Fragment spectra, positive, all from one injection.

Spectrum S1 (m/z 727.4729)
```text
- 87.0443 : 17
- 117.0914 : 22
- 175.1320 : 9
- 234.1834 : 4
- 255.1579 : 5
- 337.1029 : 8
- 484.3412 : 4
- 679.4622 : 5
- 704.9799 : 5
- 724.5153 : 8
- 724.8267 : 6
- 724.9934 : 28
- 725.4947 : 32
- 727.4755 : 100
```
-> Fragments with one fitting formula: 117.0914 C6H13O2+, 87.0443 C4H7O2+. No confident formula. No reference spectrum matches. RT = 8.6 min

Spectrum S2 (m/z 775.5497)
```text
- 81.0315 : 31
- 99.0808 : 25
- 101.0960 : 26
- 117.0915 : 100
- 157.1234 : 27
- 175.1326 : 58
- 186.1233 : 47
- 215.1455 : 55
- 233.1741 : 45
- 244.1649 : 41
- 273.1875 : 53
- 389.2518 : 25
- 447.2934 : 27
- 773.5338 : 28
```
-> Fragments with one fitting formula: 117.0915 C6H13O2+, 99.0808 C6H11O+. No confident formula. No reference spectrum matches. RT = 8.6 min

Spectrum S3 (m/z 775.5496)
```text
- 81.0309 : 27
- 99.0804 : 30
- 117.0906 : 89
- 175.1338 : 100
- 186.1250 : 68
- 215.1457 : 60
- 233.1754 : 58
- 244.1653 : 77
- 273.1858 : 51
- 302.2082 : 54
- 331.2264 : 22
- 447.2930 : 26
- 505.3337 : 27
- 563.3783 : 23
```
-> No confident formula. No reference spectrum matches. RT = 8.6 min

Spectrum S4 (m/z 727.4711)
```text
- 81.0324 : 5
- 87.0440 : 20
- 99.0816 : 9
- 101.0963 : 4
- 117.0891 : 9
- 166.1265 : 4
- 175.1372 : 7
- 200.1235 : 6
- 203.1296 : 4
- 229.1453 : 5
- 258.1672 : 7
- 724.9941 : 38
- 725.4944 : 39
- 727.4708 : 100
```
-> Fragments with one fitting formula: 101.0963 C6H13O+, 87.0440 C4H7O2+. No confident formula. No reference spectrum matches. RT = 8.6 min

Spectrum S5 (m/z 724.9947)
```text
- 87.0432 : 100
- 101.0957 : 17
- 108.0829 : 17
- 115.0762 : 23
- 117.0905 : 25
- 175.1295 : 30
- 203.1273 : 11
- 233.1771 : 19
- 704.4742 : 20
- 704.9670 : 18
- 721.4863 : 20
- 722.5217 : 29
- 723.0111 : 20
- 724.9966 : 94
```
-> Fragments with one fitting formula: 87.0432 C4H7O2+. No confident formula. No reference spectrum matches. RT = 8.6 min

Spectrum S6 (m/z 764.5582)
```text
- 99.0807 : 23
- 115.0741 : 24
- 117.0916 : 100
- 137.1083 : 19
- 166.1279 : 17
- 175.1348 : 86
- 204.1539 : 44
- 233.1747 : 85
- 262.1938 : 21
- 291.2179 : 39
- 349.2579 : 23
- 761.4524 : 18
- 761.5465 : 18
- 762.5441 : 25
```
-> A weak lead: PC 36:4, C44H80NO8P, [M+H-H2O]+. A better scan would help confirm this. Estimated probability 0.68. RT = 8.6 min.
Peaks: m/z 99.0807 C6H11O+; m/z 117.0916 C6H13O2+; m/z 175.1348 C12H17N+•; m/z 233.1747 C12H25O4+

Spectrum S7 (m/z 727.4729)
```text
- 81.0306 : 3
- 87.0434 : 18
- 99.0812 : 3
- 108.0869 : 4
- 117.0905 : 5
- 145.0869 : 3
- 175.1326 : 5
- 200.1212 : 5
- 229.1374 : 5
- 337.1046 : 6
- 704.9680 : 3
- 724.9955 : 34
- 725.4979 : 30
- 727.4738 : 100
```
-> Fragments with one fitting formula: 99.0812 C6H11O+, 87.0434 C4H7O2+. No confident formula. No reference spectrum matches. RT = 8.6 min

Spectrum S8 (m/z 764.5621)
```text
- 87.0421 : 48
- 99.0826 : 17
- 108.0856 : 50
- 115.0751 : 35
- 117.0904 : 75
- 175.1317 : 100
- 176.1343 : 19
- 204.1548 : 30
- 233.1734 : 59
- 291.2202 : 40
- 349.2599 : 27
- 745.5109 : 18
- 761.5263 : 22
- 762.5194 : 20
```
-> Best ion formula, uncertain: C44H79NO7P+. A better scan would help confirm this. RT = 8.6 min

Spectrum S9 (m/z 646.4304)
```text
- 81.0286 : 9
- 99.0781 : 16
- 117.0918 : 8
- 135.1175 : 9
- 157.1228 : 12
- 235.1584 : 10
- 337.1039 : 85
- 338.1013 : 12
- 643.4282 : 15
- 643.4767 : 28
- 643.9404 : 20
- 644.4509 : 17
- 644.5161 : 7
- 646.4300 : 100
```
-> Fragments with one fitting formula: 157.1228 C9H17O2+, 135.1175 C10H15+, 117.0918 C6H13O2+. No confident formula. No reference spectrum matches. RT = 8.6 min

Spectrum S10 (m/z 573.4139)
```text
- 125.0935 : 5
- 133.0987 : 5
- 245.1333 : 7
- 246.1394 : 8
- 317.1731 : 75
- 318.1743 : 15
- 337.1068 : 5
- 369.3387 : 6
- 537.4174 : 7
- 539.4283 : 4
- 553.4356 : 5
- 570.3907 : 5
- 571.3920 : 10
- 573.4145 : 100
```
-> Best ion formula, uncertain: C35H57O6+. A better scan would help confirm this. Estimated probability 0.81. RT = 8.6 min.
Peaks: m/z 245.1333 C19H17+; m/z 246.1394 C19H18+•; m/z 317.1731 C19H25O4+; m/z 573.4145 precursor

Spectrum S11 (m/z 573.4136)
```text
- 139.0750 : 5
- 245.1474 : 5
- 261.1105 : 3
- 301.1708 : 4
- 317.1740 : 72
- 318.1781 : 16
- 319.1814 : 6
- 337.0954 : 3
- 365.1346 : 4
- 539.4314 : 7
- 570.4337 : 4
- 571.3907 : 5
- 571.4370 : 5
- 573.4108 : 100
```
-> Best ion formula, uncertain: C35H57O6+. Estimated probability 0.52. RT = 8.7 min.
Peaks: m/z 139.0750 C8H11O2+; m/z 261.1105 C15H17O4+; m/z 317.1740 C19H25O4+; m/z 573.4108 precursor

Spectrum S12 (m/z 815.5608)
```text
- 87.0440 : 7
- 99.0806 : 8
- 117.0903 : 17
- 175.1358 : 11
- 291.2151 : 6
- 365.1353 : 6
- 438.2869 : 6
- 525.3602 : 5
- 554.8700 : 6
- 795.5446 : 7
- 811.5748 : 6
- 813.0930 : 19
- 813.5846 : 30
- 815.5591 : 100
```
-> Fragments with one fitting formula: 99.0806 C6H11O+, 87.0440 C4H7O2+. No confident formula. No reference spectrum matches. RT = 8.7 min

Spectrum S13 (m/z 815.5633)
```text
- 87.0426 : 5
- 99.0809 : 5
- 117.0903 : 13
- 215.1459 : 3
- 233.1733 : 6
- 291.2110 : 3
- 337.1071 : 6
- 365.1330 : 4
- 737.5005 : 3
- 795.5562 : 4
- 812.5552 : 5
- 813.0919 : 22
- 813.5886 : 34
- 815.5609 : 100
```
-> Mass differences fit HF to 795.5562. Fragments with one fitting formula: 99.0809 C6H11O+. No confident formula. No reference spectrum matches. RT = 8.7 min

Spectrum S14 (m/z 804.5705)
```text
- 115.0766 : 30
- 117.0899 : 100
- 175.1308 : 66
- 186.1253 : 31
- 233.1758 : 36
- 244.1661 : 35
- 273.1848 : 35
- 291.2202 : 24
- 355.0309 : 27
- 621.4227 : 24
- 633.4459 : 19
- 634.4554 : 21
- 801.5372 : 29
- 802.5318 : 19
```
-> No confident formula. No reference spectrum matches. RT = 8.7 min

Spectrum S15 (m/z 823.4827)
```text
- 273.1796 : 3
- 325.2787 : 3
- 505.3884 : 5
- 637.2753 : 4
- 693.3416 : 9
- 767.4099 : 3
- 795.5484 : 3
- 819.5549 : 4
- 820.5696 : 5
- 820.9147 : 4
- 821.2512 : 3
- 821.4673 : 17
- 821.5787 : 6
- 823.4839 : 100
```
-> Best ion formula, uncertain: C42H72NaO14+. A better scan would help confirm this. RT = 8.7 min

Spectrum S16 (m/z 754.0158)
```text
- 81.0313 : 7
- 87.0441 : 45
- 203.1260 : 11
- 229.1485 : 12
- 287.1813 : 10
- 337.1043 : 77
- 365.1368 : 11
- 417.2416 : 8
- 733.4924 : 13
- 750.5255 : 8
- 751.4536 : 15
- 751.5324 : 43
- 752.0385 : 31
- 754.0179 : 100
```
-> Fragments with one fitting formula: 87.0441 C4H7O2+. No confident formula. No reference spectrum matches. RT = 8.7 min

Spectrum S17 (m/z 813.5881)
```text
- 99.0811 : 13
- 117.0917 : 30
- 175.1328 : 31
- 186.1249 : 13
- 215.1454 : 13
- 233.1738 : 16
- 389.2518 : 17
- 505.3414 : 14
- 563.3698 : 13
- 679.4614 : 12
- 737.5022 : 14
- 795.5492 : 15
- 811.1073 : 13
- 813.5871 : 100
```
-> Fragments with one fitting formula: 117.0917 C6H13O2+, 99.0811 C6H11O+. No confident formula. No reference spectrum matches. RT = 8.7 min

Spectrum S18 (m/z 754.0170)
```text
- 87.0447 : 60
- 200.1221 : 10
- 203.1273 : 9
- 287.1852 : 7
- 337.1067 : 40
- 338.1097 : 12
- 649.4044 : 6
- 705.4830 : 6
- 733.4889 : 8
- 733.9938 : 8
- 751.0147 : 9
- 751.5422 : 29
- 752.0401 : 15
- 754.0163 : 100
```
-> Fragments with one fitting formula: 87.0447 C4H7O2+. No confident formula. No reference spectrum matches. RT = 8.7 min

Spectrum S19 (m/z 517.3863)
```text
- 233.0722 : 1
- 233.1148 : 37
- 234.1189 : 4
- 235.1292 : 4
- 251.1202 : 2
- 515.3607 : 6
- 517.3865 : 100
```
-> Best ion formula, uncertain: C30H54NaO5+. This ion alone may not settle the call. Estimated probability 0.58. RT = 8.8 min.
Peaks: m/z 233.1148 C12H18NaO3+; m/z 235.1292 C12H20NaO3+; m/z 517.3865 precursor

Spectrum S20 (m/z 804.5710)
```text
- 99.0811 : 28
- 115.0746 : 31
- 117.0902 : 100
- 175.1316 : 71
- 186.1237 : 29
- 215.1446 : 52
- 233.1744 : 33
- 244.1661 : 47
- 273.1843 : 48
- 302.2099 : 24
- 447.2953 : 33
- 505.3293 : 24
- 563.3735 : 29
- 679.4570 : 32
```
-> Fragments with one fitting formula: 99.0811 C6H11O+. No confident formula. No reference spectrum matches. RT = 8.8 min

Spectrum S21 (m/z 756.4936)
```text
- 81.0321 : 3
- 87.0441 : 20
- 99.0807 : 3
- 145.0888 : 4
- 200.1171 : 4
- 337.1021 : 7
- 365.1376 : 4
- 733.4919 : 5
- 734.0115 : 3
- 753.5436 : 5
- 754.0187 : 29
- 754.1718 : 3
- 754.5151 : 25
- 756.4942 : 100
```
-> Fragments with one fitting formula: 99.0807 C6H11O+, 87.0441 C4H7O2+. No confident formula. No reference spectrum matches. RT = 8.8 min

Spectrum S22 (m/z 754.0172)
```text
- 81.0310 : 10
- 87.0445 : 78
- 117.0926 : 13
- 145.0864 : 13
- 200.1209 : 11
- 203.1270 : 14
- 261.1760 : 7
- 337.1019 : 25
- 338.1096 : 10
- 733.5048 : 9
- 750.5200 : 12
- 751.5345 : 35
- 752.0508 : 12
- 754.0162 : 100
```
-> Fragments with one fitting formula: 145.0864 C7H13O3+, 87.0445 C4H7O2+. No confident formula. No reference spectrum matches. RT = 8.8 min

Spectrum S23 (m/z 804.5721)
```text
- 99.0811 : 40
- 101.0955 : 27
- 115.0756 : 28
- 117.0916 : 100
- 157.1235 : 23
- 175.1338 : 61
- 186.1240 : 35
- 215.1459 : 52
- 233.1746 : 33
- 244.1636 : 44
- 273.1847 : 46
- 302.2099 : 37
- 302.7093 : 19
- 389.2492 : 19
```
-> Fragments with one fitting formula: 117.0916 C6H13O2+, 115.0756 C6H11O2+, 99.0811 C6H11O+. No confident formula. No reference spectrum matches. RT = 8.8 min

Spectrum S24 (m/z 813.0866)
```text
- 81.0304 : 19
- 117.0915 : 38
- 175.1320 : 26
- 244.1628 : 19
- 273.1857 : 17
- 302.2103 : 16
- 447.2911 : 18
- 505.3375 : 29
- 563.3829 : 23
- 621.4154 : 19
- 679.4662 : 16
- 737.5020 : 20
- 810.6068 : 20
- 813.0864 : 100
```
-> Fragments with one fitting formula: 117.0915 C6H13O2+. No confident formula. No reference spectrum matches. RT = 8.8 min

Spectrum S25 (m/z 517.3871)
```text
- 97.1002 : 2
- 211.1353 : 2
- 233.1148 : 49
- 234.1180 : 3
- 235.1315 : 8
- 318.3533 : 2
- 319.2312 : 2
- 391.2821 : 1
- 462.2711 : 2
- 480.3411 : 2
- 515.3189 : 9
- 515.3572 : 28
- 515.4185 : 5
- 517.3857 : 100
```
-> C30H54NaO5+; most likely C30H54O5 as [M+Na]+. No structure assigned. A better scan would help confirm this. Estimated probability 0.80. RT = 8.8 min.
Peaks: m/z 233.1148 C12H18NaO3+; m/z 517.3857 precursor

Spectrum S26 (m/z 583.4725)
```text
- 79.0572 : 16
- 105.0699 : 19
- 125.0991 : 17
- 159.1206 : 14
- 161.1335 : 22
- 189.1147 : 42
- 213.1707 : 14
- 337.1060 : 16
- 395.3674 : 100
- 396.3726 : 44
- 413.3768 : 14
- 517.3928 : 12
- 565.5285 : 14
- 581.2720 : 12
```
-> Best ion formula, uncertain: C38H63O4+. RT = 8.8 min

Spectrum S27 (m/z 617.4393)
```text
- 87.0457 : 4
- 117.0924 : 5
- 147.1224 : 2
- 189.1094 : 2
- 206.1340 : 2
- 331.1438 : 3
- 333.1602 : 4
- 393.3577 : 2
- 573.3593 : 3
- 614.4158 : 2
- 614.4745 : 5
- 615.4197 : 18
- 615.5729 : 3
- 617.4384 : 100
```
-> Best ion formula, uncertain: C35H62NaO7+. RT = 8.8 min

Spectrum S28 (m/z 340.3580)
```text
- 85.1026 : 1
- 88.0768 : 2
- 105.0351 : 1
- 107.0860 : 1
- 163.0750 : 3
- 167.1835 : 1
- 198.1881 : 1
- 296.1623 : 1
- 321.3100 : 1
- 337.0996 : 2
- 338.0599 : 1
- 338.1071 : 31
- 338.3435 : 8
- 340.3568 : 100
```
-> Best ion formula, uncertain: C22H46NO+. The call may need more than this one scan. RT = 8.8 min

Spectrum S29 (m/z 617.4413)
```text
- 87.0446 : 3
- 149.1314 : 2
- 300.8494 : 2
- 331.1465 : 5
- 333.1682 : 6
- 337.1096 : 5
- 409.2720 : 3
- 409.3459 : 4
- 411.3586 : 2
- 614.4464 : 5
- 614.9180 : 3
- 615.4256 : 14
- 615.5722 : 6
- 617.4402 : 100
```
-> Best ion formula, uncertain: C35H62NaO7+. A better scan would help confirm this. RT = 8.8 min

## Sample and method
Organism or sample type: Homo sapiens
Mass spectrometer: maXis
Study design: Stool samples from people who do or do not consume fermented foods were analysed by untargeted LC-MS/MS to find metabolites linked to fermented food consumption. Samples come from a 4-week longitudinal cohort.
Material: feces
Dataset: Danone fermentation study
